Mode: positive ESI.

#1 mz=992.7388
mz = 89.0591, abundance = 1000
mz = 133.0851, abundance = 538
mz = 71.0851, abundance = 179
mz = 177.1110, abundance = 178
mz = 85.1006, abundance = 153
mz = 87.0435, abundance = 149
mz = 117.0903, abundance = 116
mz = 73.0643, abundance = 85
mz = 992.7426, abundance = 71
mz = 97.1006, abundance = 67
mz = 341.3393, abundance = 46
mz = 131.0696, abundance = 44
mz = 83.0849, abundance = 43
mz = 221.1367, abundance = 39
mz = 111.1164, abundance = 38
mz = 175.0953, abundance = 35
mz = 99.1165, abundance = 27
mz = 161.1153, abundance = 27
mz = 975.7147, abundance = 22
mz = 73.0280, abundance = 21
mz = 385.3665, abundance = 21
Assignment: Tentatively CCCCCCCCCCCCCCCCCCOCCOCCOCCOCCOCCOCCOCCOCCOCCOCCOCCOCCOCCOCCOCCOCCO or a related isomer (C50H102O17, [M+NH4]+). Estimated probability 0.52. Observed at 12.2 min.
Possible structures for C50H102O17 [M+NH4]+ (probability): CCCCCCCCCCCCCCCCCCOCCOCCOCCOCCOCCOCCOCCOCCOCCOCCOCCOCCOCCOCCOCCOCCO (52%); CC(C)CCCCCCCCCCCCCCCOCCOCCOCCOCCOCCOCCOCCOCCOCCOCCOCCOCCOCCOCCOCCOCCO (4%); something else (44%)
Fragment ions: 992.7426: C50H106NO17+ (precursor); 341.3393: C22H45O2+; 177.1110: C8H17O4+; 133.0851: C6H13O3+; 131.0696: C6H11O3+; 117.0903: C6H13O2+; 97.1006: C7H13+; 89.0591: C4H9O2+; 87.0435: C4H7O2+; 85.1006: C6H13+; 83.0849: C6H11+; 73.0643: C4H9O+; 71.0851: C5H11+

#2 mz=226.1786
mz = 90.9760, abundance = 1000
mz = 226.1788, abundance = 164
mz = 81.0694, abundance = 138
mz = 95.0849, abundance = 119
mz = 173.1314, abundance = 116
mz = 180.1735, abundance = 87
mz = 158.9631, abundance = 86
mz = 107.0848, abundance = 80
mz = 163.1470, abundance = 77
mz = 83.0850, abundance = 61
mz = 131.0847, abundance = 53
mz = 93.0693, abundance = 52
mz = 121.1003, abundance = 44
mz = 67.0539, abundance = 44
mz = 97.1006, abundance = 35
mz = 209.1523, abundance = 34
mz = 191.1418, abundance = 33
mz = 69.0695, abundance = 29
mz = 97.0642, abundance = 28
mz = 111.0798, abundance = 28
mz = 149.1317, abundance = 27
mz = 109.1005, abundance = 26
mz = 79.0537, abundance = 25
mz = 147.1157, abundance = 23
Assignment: Ion formula probably C13H24NO2+. Much of the strong signal is not assigned to this ion. Observed at 12.2 min.

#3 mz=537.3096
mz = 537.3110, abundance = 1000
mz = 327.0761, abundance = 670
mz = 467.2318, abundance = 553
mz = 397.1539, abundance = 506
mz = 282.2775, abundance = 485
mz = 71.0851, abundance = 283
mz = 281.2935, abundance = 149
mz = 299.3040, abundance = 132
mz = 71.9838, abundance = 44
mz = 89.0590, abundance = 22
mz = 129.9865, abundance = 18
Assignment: [M+H]+ of C33H45O4P; best candidate, uncertain: tris[4-(2-methylbutan-2-yl)phenyl] phosphate, CCC(C)(C)c1ccc(OP(=O)(Oc2ccc(C(C)(C)CC)cc2)Oc2ccc(C(C)(C)CC)cc2)cc1. Estimated probability 0.54. Observed at 12.3 min.
Possible structures for C33H45O4P [M+H]+ (probability): tris[4-(2-methylbutan-2-yl)phenyl] phosphate, CCC(C)(C)c1ccc(OP(=O)(Oc2ccc(C(C)(C)CC)cc2)Oc2ccc(C(C)(C)CC)cc2)cc1 (54%); something else (46%)
Fragment ions: 537.3110: C33H46O4P+ (precursor); 467.2318: C28H36O4P+ (C5H10 lost); 397.1539: C23H26O4P+; 327.0761: C18H16O4P+; 71.0851: C5H11+

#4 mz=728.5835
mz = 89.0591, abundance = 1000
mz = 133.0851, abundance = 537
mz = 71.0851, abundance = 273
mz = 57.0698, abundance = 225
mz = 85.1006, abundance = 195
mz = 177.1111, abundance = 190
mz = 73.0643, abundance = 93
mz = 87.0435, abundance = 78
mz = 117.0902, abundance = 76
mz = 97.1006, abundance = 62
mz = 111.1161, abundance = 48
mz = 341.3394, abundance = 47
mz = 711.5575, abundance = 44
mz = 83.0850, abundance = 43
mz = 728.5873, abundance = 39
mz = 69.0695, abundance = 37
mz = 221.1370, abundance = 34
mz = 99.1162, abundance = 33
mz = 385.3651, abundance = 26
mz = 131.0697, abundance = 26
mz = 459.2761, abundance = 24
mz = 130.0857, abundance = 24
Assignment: Tentatively CCCCCCCCCCCCCCCCCCOCCOCCOCCOCCOCCOCCOCCOCCOCCOCCO or a related isomer (C38H78O11, [M+NH4]+). Estimated probability 0.69. Observed at 12.3 min.
Possible structures for C38H78O11 [M+NH4]+ (probability): CCCCCCCCCCCCCCCCCCOCCOCCOCCOCCOCCOCCOCCOCCOCCOCCO (69%); something else (31%)
Fragment ions: 728.5873: C38H82NO11+ (precursor); 711.5575: C38H79O11+ (NH3 lost); 341.3394: C22H45O2+; 117.0902: C6H13O2+; 111.1161: C8H15+; 97.1006: C7H13+; 87.0435: C4H7O2+; 85.1006: C6H13+; 83.0850: C6H11+; 73.0643: C4H9O+; 71.0851: C5H11+; 57.0698: C4H9+

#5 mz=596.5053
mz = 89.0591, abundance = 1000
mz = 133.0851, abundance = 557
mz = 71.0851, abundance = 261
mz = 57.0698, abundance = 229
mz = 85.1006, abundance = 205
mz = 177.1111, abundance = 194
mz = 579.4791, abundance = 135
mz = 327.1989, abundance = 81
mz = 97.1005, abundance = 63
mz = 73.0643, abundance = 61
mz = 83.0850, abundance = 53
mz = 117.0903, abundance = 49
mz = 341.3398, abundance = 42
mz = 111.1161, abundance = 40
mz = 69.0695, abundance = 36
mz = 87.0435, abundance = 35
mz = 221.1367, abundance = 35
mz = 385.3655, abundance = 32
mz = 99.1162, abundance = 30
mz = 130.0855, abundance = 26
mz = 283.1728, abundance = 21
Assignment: Tentatively CCCCCCCCCCCCCCCCCCOCCOCCOCCOCCOCCOCCOCCO or a related isomer (C32H66O8, [M+NH4]+). Estimated probability 0.51. Observed at 12.3 min.
Possible structures for C32H66O8 [M+NH4]+ (probability): CCCCCCCCCCCCCCCCCCOCCOCCOCCOCCOCCOCCOCCO (51%); something else (49%)
Fragment ions: 579.4791: C32H67O8+ (NH3 lost); 327.1989: C14H31O8+; 117.0903: C6H13O2+; 97.1005: C7H13+; 85.1006: C6H13+; 83.0850: C6H11+; 73.0643: C4H9O+; 71.0851: C5H11+; 57.0698: C4H9+

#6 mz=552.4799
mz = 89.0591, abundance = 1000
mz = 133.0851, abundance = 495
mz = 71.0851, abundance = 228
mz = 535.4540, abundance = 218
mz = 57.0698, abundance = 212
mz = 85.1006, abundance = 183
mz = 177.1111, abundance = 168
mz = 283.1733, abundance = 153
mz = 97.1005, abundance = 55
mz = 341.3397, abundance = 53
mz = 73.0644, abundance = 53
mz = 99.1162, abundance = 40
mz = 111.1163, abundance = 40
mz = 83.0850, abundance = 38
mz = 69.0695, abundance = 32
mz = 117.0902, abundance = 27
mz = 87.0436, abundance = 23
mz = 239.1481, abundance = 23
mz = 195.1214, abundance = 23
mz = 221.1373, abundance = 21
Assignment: Tentatively CCCCCCCCCCCCCCCCCCOCCOCCOCCOCCOCCOCCO or a related isomer (C30H62O7, [M+NH4]+). Estimated probability 0.67. Observed at 12.3 min.
Possible structures for C30H62O7 [M+NH4]+ (probability): CCCCCCCCCCCCCCCCCCOCCOCCOCCOCCOCCOCCO (67%); something else (33%)
Fragment ions: 535.4540: C30H63O7+ (NH3 lost); 283.1733: C12H27O7+; 99.1162: C7H15+; 97.1005: C7H13+; 85.1006: C6H13+; 73.0644: C4H9O+; 71.0851: C5H11+; 57.0698: C4H9+

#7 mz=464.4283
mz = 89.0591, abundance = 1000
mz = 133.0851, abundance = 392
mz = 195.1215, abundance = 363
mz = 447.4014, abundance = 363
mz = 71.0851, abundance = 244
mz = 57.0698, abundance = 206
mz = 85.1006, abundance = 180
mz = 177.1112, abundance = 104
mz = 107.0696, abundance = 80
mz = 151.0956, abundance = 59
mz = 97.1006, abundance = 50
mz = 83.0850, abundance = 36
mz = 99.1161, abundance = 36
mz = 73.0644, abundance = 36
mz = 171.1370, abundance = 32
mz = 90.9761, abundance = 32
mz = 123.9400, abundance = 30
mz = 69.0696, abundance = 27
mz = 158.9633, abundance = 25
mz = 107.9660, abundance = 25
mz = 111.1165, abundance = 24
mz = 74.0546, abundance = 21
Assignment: Tentatively 2-[2-[2-(2-octadecoxyethoxy)ethoxy]ethoxy]ethanol, CCCCCCCCCCCCCCCCCCOCCOCCOCCOCCO or a related isomer (C26H54O5, [M+NH4]+). Estimated probability 0.68. Observed at 12.4 min.
Possible structures for C26H54O5 [M+NH4]+ (probability): 2-[2-[2-(2-octadecoxyethoxy)ethoxy]ethoxy]ethanol, CCCCCCCCCCCCCCCCCCOCCOCCOCCOCCO (68%); something else (32%)
Fragment ions: 447.4014: C26H55O5+ (NH3 lost); 195.1215: C8H19O5+; 151.0956: C6H15O4+; 107.0696: C4H11O3+; 97.1006: C7H13+; 85.1006: C6H13+; 71.0851: C5H11+; 57.0698: C4H9+

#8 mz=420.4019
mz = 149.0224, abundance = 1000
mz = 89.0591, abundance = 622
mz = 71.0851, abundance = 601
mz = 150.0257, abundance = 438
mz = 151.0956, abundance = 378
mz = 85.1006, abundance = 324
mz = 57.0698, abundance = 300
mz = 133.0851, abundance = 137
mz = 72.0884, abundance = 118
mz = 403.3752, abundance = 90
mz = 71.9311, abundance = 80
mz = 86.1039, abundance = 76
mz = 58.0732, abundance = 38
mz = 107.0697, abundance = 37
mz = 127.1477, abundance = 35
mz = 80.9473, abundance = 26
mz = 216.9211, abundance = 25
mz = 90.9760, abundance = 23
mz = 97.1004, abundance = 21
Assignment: C24H54NO4+; most likely C24H50O4 as [M+NH4]+. No structure assigned. Estimated probability 0.98. Observed at 12.4 min.
Possible structures for C24H50O4 [M+NH4]+ (probability): 2-[2-(2-octadecoxyethoxy)ethoxy]ethanol, CCCCCCCCCCCCCCCCCCOCCOCCOCCO (23%); CC(C)CCCCCCCCCCCCCCCOCCOCCOCCO (in silico) (4%); something else (73%)
Fragment ions: 403.3752: C24H51O4+ (NH3 lost); 151.0956: C6H15O4+; 85.1006: C6H13+; 71.0851: C5H11+; 57.0698: C4H9+

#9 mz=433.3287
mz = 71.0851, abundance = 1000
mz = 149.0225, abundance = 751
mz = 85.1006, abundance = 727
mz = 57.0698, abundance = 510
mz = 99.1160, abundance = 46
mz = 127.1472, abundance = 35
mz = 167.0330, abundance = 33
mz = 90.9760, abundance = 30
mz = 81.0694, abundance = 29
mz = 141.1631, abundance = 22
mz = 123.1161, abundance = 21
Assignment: C27H45O4+; most likely C27H44O4 as [M+H]+. No structure assigned. Class: Benzene and substituted derivatives. Estimated probability 0.92. Observed at 12.4 min.
Possible structures for C27H44O4 [M+H]+ (probability): CC(C)CCCCCCCOC(=O)c1ccccc1C(=O)OCCCCCCC(C)C (14%); 2-O-decyl 1-O-nonyl benzene-1,2-dicarboxylate, CCCCCCCCCCOC(=O)c1ccccc1C(=O)OCCCCCCCCC (9%); something else (77%)
Fragment ions: 149.0225: C8H5O3+; 99.1160: C7H15+; 85.1006: C6H13+; 71.0851: C5H11+; 57.0698: C4H9+

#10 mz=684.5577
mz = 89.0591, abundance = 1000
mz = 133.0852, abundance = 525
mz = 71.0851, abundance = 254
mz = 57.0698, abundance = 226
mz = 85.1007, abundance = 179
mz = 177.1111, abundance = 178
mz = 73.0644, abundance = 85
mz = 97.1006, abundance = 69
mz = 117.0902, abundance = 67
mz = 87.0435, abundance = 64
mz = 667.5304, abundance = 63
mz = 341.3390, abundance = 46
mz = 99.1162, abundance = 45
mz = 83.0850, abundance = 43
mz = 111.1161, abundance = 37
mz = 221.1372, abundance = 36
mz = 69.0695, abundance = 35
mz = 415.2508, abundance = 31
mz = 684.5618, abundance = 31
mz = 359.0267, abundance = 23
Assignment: Tentatively CCCCCCCCCCCCCCCCCCOCCOCCOCCOCCOCCOCCOCCOCCOCCO or a related isomer (C36H74O10, [M+NH4]+). Class: Organooxygen compounds. Estimated probability 0.56. Observed at 12.3 min.
Possible structures for C36H74O10 [M+NH4]+ (probability): CCCCCCCCCCCCCCCCCCOCCOCCOCCOCCOCCOCCOCCOCCOCCO (56%); something else (44%)
Fragment ions: 684.5618: C36H78NO10+ (precursor); 667.5304: C36H75O10+ (NH3 lost); 341.3390: C22H45O2+; 117.0902: C6H13O2+; 99.1162: C7H15+; 97.1006: C7H13+; 87.0435: C4H7O2+; 85.1007: C6H13+; 83.0850: C6H11+; 73.0644: C4H9O+; 71.0851: C5H11+; 57.0698: C4H9+

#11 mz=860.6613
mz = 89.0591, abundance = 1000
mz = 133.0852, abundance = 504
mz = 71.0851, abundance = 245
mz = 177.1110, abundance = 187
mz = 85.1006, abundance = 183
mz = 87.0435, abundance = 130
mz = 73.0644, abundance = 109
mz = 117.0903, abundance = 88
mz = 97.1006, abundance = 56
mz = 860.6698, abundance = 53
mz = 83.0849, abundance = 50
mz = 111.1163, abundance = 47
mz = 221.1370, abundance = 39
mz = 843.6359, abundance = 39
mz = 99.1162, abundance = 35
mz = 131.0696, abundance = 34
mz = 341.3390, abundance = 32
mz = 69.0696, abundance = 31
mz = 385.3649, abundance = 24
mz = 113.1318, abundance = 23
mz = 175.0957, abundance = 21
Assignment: Tentatively CCCCCCCCCCCCCCCCCCOCCOCCOCCOCCOCCOCCOCCOCCOCCOCCOCCOCCOCCO or a related isomer (C44H90O14, [M+NH4]+). Estimated probability 0.58. Observed at 12.3 min.
Possible structures for C44H90O14 [M+NH4]+ (probability): CCCCCCCCCCCCCCCCCCOCCOCCOCCOCCOCCOCCOCCOCCOCCOCCOCCOCCOCCO (58%); something else (42%)
Fragment ions: 860.6698: C44H94NO14+ (precursor); 177.1110: C8H17O4+; 133.0852: C6H13O3+; 117.0903: C6H13O2+; 111.1163: C8H15+; 97.1006: C7H13+; 89.0591: C4H9O2+; 87.0435: C4H7O2+; 85.1006: C6H13+; 83.0849: C6H11+; 73.0644: C4H9O+; 71.0851: C5H11+

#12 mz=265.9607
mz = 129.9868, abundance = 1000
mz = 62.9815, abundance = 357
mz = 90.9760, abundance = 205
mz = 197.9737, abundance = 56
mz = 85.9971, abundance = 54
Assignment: Reads as inorganic or metal-containing ion. Estimated probability 0.80. Observed at 12.3 min.

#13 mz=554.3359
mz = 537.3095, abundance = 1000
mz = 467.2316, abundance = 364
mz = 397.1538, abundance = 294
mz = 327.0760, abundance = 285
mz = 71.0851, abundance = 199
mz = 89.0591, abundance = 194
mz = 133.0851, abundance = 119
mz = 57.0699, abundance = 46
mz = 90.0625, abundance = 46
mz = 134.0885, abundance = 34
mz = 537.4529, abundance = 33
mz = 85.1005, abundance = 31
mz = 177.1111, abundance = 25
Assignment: Ion formula probably C33H49NO4P+. Another ion of the same compound would help confirm this. Estimated probability 0.67. Observed at 12.3 min.
Fragment ions: 537.3095: C33H46O4P+ (NH3 lost); 467.2316: C28H36O4P+ (C5H13N lost); 397.1538: C23H26O4P+; 327.0760: C18H16O4P+; 71.0851: C5H11+; 57.0699: C4H9+

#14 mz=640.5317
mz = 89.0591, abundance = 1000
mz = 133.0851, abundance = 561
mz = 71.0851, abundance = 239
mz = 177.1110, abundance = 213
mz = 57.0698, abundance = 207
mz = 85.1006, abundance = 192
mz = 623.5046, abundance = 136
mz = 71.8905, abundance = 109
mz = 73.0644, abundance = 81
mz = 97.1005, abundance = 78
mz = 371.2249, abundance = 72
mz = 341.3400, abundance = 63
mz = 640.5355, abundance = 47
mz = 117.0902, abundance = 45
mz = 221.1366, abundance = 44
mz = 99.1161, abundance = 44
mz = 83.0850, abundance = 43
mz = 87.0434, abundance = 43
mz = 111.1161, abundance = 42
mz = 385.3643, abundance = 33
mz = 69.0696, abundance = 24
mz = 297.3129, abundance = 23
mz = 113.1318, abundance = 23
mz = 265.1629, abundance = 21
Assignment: Tentatively CCCCCCCCCCCCCCCCCCOCCOCCOCCOCCOCCOCCOCCOCCO or a related isomer (C34H70O9, [M+NH4]+). Estimated probability 0.61. Observed at 12.3 min.
Possible structures for C34H70O9 [M+NH4]+ (probability): CCCCCCCCCCCCCCCCCCOCCOCCOCCOCCOCCOCCOCCOCCO (61%); something else (39%)
Fragment ions: 640.5355: C34H74NO9+ (precursor); 623.5046: C34H71O9+ (NH3 lost); 371.2249: C16H35O9+; 341.3400: C22H45O2+; 117.0902: C6H13O2+; 111.1161: C8H15+; 99.1161: C7H15+; 97.1005: C7H13+; 87.0434: C4H7O2+; 85.1006: C6H13+; 83.0850: C6H11+; 73.0644: C4H9O+; 71.0851: C5H11+; 57.0698: C4H9+

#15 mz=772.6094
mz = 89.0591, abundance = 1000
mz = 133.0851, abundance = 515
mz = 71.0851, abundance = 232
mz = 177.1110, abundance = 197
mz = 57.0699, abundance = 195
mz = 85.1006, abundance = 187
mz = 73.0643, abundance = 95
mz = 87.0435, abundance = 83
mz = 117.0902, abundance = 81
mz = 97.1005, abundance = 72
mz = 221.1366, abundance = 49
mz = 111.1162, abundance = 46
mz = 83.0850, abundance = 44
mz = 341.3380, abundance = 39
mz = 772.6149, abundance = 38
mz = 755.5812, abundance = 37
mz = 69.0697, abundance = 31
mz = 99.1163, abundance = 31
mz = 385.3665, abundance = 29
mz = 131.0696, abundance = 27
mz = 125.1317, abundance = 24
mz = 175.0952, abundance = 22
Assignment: Tentatively CCCCCCCCCCCCCCCCCCOCCOCCOCCOCCOCCOCCOCCOCCOCCOCCOCCO or a related isomer (C40H82O12, [M+NH4]+). Class: Organooxygen compounds. Estimated probability 0.58. Observed at 12.3 min.
Possible structures for C40H82O12 [M+NH4]+ (probability): CCCCCCCCCCCCCCCCCCOCCOCCOCCOCCOCCOCCOCCOCCOCCOCCOCCO (58%); something else (42%)
Fragment ions: 772.6149: C40H86NO12+ (precursor); 221.1366: C10H21O5+; 177.1110: C8H17O4+; 133.0851: C6H13O3+; 117.0902: C6H13O2+; 111.1162: C8H15+; 97.1005: C7H13+; 89.0591: C4H9O2+; 87.0435: C4H7O2+; 85.1006: C6H13+; 83.0850: C6H11+; 73.0643: C4H9O+; 71.0851: C5H11+; 57.0699: C4H9+

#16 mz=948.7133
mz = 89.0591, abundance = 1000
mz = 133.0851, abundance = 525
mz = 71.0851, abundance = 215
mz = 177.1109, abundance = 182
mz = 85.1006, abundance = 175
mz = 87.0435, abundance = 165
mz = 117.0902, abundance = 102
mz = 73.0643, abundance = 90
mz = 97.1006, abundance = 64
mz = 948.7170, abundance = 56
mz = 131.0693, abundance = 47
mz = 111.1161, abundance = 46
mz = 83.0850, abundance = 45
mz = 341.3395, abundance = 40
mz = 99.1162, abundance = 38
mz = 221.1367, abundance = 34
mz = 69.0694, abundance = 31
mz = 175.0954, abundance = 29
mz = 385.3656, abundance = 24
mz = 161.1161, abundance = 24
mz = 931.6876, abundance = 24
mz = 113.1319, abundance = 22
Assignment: C48H102NO16+; most likely C48H98O16 as [M+NH4]+. No structure assigned. Estimated probability 0.88. Observed at 12.2 min.
Possible structures for C48H98O16 [M+NH4]+ (probability): CCCCCCCCCCCCCCCCCCOCCOCCOCCOCCOCCOCCOCCOCCOCCOCCOCCOCCOCCOCCOCCO (48%); something else (52%)
Fragment ions: 948.7170: C48H102NO16+ (precursor); 341.3395: C22H45O2+; 177.1109: C8H17O4+; 133.0851: C6H13O3+; 131.0693: C6H11O3+; 117.0902: C6H13O2+; 111.1161: C8H15+; 97.1006: C7H13+; 89.0591: C4H9O2+; 87.0435: C4H7O2+; 85.1006: C6H13+; 83.0850: C6H11+; 73.0643: C4H9O+; 71.0851: C5H11+

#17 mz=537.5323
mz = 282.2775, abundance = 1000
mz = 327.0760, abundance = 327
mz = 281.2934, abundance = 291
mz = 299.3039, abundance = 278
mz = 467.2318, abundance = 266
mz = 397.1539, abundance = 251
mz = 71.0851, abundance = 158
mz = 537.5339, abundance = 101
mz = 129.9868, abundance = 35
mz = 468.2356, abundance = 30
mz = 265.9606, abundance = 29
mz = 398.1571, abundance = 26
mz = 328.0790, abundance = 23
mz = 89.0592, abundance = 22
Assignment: C34H69N2O2+; most likely C34H68N2O2 as [M+H]+. No structure assigned. Estimated probability 0.84. Observed at 12.4 min.
Possible structures for C34H68N2O2 [M+H]+ (probability): N-[2-(hexadecanoylamino)ethyl]hexadecanamide, CCCCCCCCCCCCCCCC(=O)NCCNC(=O)CCCCCCCCCCCCCCC (38%); 2-hexyl-N-[2-(2-hexyldecanoylamino)ethyl]decanamide, CCCCCCCCC(CCCCCC)C(=O)NCCNC(=O)C(CCCCCC)CCCCCCCC (6%); something else (56%)
Fragment ions: 537.5339: C34H69N2O2+ (precursor); 299.3039: C18H39N2O+; 282.2775: C18H36NO+; 281.2934: C18H37N2+; 71.0851: C5H11+

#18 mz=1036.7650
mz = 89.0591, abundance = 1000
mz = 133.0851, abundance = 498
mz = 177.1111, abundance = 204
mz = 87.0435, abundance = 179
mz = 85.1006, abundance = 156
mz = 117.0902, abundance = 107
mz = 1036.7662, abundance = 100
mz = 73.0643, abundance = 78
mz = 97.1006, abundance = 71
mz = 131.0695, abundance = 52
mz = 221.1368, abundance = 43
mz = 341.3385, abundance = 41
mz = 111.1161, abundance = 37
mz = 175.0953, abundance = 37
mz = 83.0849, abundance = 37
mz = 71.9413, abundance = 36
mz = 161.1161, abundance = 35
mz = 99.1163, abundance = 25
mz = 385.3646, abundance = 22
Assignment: C52H110NO18+; most likely C52H106O18 as [M+NH4]+. No structure assigned. Estimated probability 0.84. Observed at 12.2 min.
Possible structures for C52H106O18 [M+NH4]+ (probability): CCCCCCCCCCCCCCCCCCOCCOCCOCCOCCOCCOCCOCCOCCOCCOCCOCCOCCOCCOCCOCCOCCOCCO (48%); something else (52%)
Fragment ions: 1036.7662: C52H110NO18+ (precursor); 341.3385: C22H45O2+; 221.1368: C10H21O5+; 177.1111: C8H17O4+; 133.0851: C6H13O3+; 131.0695: C6H11O3+; 117.0902: C6H13O2+; 97.1006: C7H13+; 89.0591: C4H9O2+; 87.0435: C4H7O2+; 85.1006: C6H13+; 73.0643: C4H9O+

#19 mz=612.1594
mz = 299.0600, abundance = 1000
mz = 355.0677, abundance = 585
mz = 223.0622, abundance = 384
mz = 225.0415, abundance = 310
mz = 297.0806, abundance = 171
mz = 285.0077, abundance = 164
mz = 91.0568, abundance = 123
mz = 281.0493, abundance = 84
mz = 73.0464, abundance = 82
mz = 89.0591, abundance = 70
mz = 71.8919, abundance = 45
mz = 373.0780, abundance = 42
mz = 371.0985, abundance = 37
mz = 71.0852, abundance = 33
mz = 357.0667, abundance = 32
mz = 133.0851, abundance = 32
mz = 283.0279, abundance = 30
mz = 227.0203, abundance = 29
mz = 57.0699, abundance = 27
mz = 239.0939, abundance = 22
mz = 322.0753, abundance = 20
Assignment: Reads as siloxane background ion. Estimated probability 0.95. Observed at 12.4 min.

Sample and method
Listed for the study as a whole: environmental samples, Synechococcus
Acquired on: Q Exactive Plus
Study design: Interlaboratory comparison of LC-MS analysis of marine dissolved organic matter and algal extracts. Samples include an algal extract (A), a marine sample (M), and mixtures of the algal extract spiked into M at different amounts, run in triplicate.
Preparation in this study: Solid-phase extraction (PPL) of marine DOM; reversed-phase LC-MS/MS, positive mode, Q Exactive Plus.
Material: marine dissolved organic matter
Method: positive mode MS2, Q Exactive Plus
Dataset: DOM Inter-Laboratory-LCMS-2021-Lab030
